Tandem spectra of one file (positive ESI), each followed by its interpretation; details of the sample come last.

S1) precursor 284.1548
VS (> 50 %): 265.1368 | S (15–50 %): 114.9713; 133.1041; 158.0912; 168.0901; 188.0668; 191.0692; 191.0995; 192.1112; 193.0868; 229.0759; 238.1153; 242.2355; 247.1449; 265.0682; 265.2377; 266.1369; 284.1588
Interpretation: Precursor loses C2H6O to 238.1153. No formula scored well. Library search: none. Retention 147 s.

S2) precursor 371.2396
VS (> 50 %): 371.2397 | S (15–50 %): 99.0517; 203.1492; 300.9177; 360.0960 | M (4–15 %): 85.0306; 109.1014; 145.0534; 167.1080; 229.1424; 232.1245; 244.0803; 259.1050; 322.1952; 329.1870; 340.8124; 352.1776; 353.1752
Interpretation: Composition C18H36NaO6+; not identified further. This ion alone may not settle the call. Some main peaks are unassigned, so the spectrum may be mixed. Retention 270 s.

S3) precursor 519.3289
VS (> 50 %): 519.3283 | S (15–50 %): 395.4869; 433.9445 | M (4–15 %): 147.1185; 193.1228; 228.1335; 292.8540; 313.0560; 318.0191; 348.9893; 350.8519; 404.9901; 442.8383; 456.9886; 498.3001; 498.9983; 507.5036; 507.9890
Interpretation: Tentative composition C25H52KO8+. This ion alone may not settle the call. Some main peaks are unassigned, so the spectrum may be mixed. Retention 360 s.

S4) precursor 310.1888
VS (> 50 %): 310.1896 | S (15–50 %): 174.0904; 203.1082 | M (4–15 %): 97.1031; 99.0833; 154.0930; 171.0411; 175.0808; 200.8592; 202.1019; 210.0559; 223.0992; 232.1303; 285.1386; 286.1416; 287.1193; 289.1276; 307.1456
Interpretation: Fragments with one fitting formula: 97.1031 C7H13+. No formula scored well. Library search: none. Retention 361 s.

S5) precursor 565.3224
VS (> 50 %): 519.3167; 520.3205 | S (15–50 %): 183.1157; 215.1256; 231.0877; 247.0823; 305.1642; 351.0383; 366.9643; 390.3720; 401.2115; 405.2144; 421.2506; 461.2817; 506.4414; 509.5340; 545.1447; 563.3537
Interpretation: Tentative composition C26H50N2O9P+. This ion alone may not settle the call. Retention 361 s.
Peak formulas, by exact mass: 519.3167 = C25H48N2O7P+; 401.2115 = C20H34O6P+; 215.1256 = C11H19O4+

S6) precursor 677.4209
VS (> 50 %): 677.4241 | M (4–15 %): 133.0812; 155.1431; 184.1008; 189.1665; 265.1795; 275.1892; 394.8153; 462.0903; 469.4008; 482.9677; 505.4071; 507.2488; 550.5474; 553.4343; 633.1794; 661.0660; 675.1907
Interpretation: Tentative composition C33H66KO11+. This ion alone may not settle the call. Retention 377 s.

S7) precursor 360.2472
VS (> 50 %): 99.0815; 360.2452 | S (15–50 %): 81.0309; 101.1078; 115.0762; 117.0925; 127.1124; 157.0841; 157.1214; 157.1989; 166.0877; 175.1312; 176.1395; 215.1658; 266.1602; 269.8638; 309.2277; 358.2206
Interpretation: Fragments with one fitting formula: 101.1078 C5H13N2+. No formula scored well. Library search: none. Retention 391 s.

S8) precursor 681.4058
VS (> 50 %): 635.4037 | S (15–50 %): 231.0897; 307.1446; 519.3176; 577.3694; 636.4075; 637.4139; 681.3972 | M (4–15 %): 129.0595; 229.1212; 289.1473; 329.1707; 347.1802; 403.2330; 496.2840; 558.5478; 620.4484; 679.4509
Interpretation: Precursor loses CO2 to 637.4139, CH2O2 to 635.4037. Candidate ion formulas, none certain: C39H57N2O8+ 0.09. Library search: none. Retention 397 s.

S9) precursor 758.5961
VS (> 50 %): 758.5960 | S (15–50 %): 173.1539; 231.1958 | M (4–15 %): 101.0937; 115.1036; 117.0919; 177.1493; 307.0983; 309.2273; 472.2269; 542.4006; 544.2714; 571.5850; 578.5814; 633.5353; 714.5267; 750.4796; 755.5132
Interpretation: Candidate ion formulas, none certain: C46H80NO7+ 0.14. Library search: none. Retention 428 s.

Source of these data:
Species: Homo sapiens
Mass spectrometer: maXis
Study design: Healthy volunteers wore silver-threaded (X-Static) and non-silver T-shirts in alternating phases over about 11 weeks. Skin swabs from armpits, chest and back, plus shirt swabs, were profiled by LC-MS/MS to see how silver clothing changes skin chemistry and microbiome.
Sample: clinical group: healthy; method: reverse phase C18, positive ESI, Maxis Impact II; material: skin swab, armpit; time: Week 5
Project: Lululemon clothes study
